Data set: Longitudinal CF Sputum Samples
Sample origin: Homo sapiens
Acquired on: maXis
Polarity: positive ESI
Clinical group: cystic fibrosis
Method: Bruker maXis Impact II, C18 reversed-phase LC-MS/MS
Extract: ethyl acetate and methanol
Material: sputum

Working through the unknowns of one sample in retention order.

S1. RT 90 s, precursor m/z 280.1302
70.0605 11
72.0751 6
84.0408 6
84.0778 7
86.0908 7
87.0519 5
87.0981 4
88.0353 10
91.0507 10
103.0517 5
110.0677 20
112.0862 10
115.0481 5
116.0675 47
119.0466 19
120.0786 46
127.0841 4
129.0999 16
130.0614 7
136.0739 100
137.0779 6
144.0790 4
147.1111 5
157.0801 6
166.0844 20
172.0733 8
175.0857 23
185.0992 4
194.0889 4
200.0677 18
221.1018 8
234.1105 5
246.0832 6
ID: The ion is C13H18N3O4+. A better scan would help confirm this.

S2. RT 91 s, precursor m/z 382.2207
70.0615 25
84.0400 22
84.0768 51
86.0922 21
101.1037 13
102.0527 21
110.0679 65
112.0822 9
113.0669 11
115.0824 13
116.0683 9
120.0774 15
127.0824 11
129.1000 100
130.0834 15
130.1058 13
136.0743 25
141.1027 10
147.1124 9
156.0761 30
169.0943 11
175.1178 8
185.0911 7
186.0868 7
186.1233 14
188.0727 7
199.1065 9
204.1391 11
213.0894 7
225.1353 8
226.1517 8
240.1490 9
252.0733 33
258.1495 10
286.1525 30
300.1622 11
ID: Small ions: 156.0761 C6H10N3O2+, 147.1124 C6H15N2O2+, 141.1027 C7H13N2O+.

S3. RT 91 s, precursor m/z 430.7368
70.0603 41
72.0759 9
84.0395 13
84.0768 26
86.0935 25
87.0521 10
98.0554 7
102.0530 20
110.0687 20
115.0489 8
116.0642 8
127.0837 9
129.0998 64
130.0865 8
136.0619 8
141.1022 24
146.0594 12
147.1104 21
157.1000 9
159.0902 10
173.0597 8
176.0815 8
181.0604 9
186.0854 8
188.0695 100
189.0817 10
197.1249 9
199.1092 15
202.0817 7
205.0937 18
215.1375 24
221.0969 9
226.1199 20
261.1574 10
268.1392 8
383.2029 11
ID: Small ions: 141.1022 C7H13N2O+, 130.0865 C6H12NO2+.

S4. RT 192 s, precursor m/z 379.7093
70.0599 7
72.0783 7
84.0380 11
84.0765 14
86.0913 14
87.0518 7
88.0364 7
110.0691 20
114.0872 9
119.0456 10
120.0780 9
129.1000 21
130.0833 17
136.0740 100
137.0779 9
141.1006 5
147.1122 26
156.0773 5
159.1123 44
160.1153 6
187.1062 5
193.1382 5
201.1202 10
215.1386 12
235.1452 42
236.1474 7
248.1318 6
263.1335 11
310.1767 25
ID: Small ions: 159.1123 C7H15N2O2+, 147.1122 C6H15N2O2+.

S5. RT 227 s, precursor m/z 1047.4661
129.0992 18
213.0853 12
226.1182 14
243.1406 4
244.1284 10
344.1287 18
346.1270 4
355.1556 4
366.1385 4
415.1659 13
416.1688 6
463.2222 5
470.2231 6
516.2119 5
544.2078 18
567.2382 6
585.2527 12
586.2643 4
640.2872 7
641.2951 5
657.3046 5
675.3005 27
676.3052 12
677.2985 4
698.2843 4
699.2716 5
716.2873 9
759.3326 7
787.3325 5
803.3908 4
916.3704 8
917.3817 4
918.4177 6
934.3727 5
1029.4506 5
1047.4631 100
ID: Neutral losses: H2O to 1029.4506, C5H7NO3 to 918.4177.
